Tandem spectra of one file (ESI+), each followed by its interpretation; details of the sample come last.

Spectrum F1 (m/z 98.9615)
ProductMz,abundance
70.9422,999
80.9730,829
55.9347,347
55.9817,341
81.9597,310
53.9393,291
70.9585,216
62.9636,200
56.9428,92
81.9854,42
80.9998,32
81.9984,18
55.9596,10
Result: Reads as inorganic or metal-containing ion. Estimated probability 0.80. Observed at 18.6 min.

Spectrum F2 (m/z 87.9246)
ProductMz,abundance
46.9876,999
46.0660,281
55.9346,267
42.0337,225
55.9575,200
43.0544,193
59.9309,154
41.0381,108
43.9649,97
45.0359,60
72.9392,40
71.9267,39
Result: Reads as inorganic or metal-containing ion. Estimated probability 0.80. Observed at 19.1 min.

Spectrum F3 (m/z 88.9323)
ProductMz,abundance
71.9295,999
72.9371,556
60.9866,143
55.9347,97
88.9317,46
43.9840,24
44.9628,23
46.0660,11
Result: Reads as inorganic or metal-containing ion. Estimated probability 0.80. Observed at 19.1 min.

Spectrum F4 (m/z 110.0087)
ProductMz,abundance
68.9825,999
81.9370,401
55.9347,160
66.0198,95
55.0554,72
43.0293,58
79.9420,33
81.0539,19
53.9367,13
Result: Reads as inorganic or metal-containing ion. Estimated probability 0.80. Observed at 19.1 min.

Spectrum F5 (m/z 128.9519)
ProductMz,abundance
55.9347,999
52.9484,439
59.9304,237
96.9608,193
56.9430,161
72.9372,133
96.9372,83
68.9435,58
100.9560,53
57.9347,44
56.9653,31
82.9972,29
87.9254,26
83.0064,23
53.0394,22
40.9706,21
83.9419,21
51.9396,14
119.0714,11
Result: Reads as inorganic or metal-containing ion. Estimated probability 0.80. Observed at 19.0 min.

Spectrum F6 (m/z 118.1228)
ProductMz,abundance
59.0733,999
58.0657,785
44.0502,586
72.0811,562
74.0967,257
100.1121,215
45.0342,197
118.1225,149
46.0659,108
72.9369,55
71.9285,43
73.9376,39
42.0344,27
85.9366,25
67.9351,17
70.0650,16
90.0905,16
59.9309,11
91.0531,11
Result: [M+H]+ of C6H15NO, probably N,N-Diethylethanolamine, CCN(CC)CCO. Likely class: Organonitrogen compounds. Estimated probability 0.80. Observed at 18.6 min.
Peak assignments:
  44.0502 C2H6N+ (loss of C4H10O)
  45.0342 C2H5O+ (loss of C4H11N)
  46.0659 C2H8N+ (loss of C4H8O)
  58.0657 C3H8N+ (loss of C3H8O)
  72.0811 C4H10N+ (loss of C2H6O)
  74.0967 C4H12N+ (loss of C2H4O)
  100.1121 C6H14N+ (loss of H2O)
  118.1225 precursor
Candidates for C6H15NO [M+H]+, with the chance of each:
  N,N-Diethylethanolamine, CCN(CC)CCO, p=0.80
  something else, p=0.20

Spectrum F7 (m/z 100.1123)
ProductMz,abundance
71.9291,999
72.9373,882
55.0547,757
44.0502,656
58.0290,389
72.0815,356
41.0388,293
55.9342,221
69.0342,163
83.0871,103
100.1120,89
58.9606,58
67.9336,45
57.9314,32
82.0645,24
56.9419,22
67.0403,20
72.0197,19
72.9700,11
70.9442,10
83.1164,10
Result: Likely formula C6H13N ([M+H]+, ion C6H14N+). Much of the strong signal is not assigned to this ion. Observed at 18.6 min.

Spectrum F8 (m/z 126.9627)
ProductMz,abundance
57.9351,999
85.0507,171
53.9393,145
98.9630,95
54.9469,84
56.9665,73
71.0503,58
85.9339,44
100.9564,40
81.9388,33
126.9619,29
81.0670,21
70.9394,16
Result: Reads as inorganic or metal-containing ion. A better scan would help confirm this. Estimated probability 0.78. Observed at 19.0 min.

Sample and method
Source: Homo sapiens
Mass spectrometer: 6545 Q-TOF LC/MS
Study: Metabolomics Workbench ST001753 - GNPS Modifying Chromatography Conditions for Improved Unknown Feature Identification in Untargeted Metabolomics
